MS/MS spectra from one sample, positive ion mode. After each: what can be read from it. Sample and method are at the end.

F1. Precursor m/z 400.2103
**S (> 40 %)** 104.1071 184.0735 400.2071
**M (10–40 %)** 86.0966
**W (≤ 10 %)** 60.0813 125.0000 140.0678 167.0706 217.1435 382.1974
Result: A weak lead: LPC 8:0;O, C16H34NO8P, [M+H]+. Confidence 0.62. tR 111 s.
Peak formulas, by exact mass: 400.2071 C16H35NO8P+ (precursor); 382.1974 C16H33NO7P+; 217.1435 C11H21O4+; 184.0735 C5H15NO4P+; 167.0706 C9H11O3+; 125.0000 C2H6O4P+; 104.1071 C5H14NO+; 86.0966 C5H12N+; 60.0813 C3H10N+

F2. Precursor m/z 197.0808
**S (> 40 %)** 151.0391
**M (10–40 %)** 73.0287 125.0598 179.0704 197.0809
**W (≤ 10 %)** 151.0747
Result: [M+H]+ of C10H12O4; best candidate, uncertain: beta-Hydroxypropiovanillone, COc1cc(C(=O)CCO)ccc1O. Class: Organooxygen compounds. Confidence 0.57. tR 111 s.
Candidates for C10H12O4 [M+H]+, with the chance of each: beta-Hydroxypropiovanillone, COc1cc(C(=O)CCO)ccc1O, p=57%; 3-hydroxy-1-(3-hydroxy-4-methoxyphenyl)propan-1-one, COc1ccc(C(=O)CCO)cc1O, p=3%; not listed, p=40%
Peak formulas, by exact mass: 197.0809 C10H13O4+ (precursor); 179.0704 C10H11O3+; 151.0747 C9H11O2+; 151.0391 C8H7O3+; 125.0598 C7H9O2+; 73.0287 C3H5O2+

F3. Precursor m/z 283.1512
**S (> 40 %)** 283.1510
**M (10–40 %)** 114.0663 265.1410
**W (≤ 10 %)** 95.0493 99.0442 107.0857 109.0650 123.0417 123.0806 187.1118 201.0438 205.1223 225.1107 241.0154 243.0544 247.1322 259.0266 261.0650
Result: Tentative composition C13H24NaO5+. A better scan would help confirm this. Confidence 0.85. tR 112 s.
Peak formulas, by exact mass: 283.1510 C13H24NaO5+ (precursor); 265.1410 C13H22NaO4+; 225.1107 C10H18NaO4+; 205.1223 C13H17O2+; 187.1118 C13H15O+; 123.0417 C5H8NaO2+; 109.0650 C7H9O+; 107.0857 C8H11+; 99.0442 C5H7O2+; 95.0493 C6H7O+

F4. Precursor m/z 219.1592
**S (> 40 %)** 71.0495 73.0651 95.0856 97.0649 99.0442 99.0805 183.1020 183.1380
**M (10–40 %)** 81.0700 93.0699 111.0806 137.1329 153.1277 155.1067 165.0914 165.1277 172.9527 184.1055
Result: Ion C11H23O4+, likely [M+H]+ of C11H22O4; structure open. Confidence 0.95. tR 113 s.
Peak formulas, by exact mass: 183.1380 C11H19O2+; 165.1277 C11H17O+; 155.1067 C9H15O2+; 153.1277 C10H17O+; 137.1329 C10H17+; 111.0806 C7H11O+; 99.0805 C6H11O+; 99.0442 C5H7O2+; 97.0649 C6H9O+; 95.0856 C7H11+; 93.0699 C7H9+; 81.0700 C6H9+; 73.0651 C4H9O+; 71.0495 C4H7O+

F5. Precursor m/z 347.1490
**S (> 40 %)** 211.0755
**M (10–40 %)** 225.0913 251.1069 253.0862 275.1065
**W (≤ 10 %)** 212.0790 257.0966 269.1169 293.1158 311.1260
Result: Tentatively Oc1ccc2cc1-c1cc(ccc1O)CC(O)C(O)CC(O)C(O)C2 or a related isomer (C19H22O6, [M+H]+). Confidence 0.51. tR 114 s.
Candidates for C19H22O6 [M+H]+, with the chance of each: Oc1ccc2cc1-c1cc(ccc1O)CC(O)C(O)CC(O)C(O)C2, p=35%; Oc1ccc2cc1-c1cc(ccc1O)CC(O)C(O)C(O)CC(O)C2, p=11%; not listed, p=54%
Peak formulas, by exact mass: 293.1158 C19H17O3+; 275.1065 C19H15O2+; 269.1169 C17H17O3+; 257.0966 C19H13O+; 253.0862 C16H13O3+; 251.1069 C17H15O2+; 225.0913 C15H13O2+; 211.0755 C14H11O2+

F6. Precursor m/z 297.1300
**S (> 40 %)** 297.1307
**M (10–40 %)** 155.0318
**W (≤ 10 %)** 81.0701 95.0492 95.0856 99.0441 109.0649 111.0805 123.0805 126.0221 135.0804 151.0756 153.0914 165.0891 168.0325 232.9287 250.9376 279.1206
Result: Ion C13H22NaO6+, likely [M+Na]+ of C13H22O6; structure open. A better scan would help confirm this. Confidence 0.77. tR 114 s.
Peak formulas, by exact mass: 297.1307 C13H22NaO6+ (precursor); 279.1206 C13H20NaO5+; 165.0891 C8H14NaO2+; 155.0318 C5H8NaO4+; 153.0914 C9H13O2+; 151.0756 C9H11O2+; 111.0805 C7H11O+; 109.0649 C7H9O+; 99.0441 C5H7O2+; 95.0856 C7H11+; 95.0492 C6H7O+; 81.0701 C6H9+

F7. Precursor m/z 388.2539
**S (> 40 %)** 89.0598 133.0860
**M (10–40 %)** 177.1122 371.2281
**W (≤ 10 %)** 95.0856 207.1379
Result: [M+NH4]+ of C16H34O9, probably Octaethylene glycol, OCCOCCOCCOCCOCCOCCOCCOCCO. Class: Organooxygen compounds. Confidence 0.74. tR 115 s.
Candidates for C16H34O9 [M+NH4]+, with the chance of each: Octaethylene glycol, OCCOCCOCCOCCOCCOCCOCCOCCO, p=74%; not listed, p=26%
Peak formulas, by exact mass: 371.2281 C16H35O9+; 207.1379 C13H19O2+; 177.1122 C8H17O4+; 95.0856 C7H11+; 89.0598 C4H9O2+

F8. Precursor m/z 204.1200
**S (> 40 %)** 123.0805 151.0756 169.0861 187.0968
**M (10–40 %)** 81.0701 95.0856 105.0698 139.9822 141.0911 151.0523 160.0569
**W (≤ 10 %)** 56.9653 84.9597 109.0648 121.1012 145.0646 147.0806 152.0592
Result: No annotation. tR 116 s.

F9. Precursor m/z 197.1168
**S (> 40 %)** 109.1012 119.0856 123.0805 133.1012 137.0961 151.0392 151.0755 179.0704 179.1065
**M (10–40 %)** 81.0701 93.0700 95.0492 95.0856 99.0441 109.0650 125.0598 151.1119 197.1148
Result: The ion is C11H17O3+. Confidence 1.00. tR 117 s.
Candidates for C11H16O3 [M+H]+, with the chance of each: Loliolide, CC1(C)CC(O)CC2(C)OC(=O)C=C12, p=10%; not listed, p=90%
Peak formulas, by exact mass: 179.1065 C11H15O2+; 151.1119 C10H15O+; 151.0755 C9H11O2+; 137.0961 C9H13O+; 125.0598 C7H9O2+; 119.0856 C9H11+; 109.1012 C8H13+; 109.0650 C7H9O+; 99.0441 C5H7O2+; 95.0856 C7H11+; 95.0492 C6H7O+; 93.0700 C7H9+; 81.0701 C6H9+

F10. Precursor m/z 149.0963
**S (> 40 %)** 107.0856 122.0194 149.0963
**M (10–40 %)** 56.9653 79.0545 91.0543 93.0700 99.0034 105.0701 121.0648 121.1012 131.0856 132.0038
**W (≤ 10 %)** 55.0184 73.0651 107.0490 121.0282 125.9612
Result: The ion is C10H13O+. Confidence 1.00. tR 117 s.
Peak formulas, by exact mass: 149.0963 C10H13O+ (precursor); 131.0856 C10H11+; 121.0648 C8H9O+; 107.0856 C8H11+; 107.0490 C7H7O+; 105.0701 C8H9+; 93.0700 C7H9+; 91.0543 C7H7+; 79.0545 C6H7+; 73.0651 C4H9O+; 55.0184 C3H3O+

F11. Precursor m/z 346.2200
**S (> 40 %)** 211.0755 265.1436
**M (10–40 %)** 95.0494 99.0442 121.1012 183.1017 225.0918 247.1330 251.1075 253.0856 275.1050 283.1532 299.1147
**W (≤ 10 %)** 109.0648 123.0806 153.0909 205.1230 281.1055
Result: Fragments with one fitting formula: 95.0494 C6H7O+. tR 117 s.

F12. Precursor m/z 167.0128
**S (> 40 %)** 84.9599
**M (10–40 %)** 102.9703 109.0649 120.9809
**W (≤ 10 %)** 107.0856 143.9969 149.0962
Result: Likely inorganic or metal-containing ion. Confidence 0.80. tR 117 s.

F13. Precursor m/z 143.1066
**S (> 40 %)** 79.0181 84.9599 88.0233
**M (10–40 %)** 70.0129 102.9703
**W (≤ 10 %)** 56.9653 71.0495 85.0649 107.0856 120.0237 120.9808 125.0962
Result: Ion C8H15O2+, likely [M+H]+ of C8H14O2; structure open. Much of the strong signal is not assigned to this ion. tR 118 s.

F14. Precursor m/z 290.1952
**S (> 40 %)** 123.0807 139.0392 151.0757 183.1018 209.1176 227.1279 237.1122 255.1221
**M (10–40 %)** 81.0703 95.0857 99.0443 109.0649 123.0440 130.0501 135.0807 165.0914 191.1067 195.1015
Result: Tentative composition C14H28NO5+. A better scan would help confirm this. Confidence 0.79. tR 118 s.
Peak formulas, by exact mass: 227.1279 C12H19O4+; 209.1176 C12H17O3+; 195.1015 C11H15O3+; 191.1067 C12H15O2+; 151.0757 C9H11O2+; 139.0392 C7H7O3+; 130.0501 C5H8NO3+; 123.0440 C7H7O2+; 109.0649 C7H9O+; 99.0443 C5H7O2+; 95.0857 C7H11+; 81.0703 C6H9+

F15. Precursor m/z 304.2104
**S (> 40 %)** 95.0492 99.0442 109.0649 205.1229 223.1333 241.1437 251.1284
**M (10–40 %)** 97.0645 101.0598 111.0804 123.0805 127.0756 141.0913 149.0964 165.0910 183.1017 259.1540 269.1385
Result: A weak lead: CAR 8:0;O, C15H29NO5, [M+H]+. A better scan would help confirm this. Confidence 0.52. tR 118 s.
Peak formulas, by exact mass: 259.1540 C13H23O5+; 241.1437 C13H21O4+; 223.1333 C13H19O3+; 205.1229 C13H17O2+; 165.0910 C10H13O2+; 149.0964 C10H13O+; 141.0913 C8H13O2+; 127.0756 C7H11O2+; 111.0804 C7H11O+; 109.0649 C7H9O+; 101.0598 C5H9O2+; 99.0442 C5H7O2+; 97.0645 C6H9O+; 95.0492 C6H7O+

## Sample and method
Source: Homo sapiens
Mass spectrometer: Q Exactive
Sample metadata: clinical group: healthy; material: vagina; method: C18 positive ESI, Q Exactive; extract: ethanol-water (9:1)
Dataset: Amerindians UrbanizationGradient
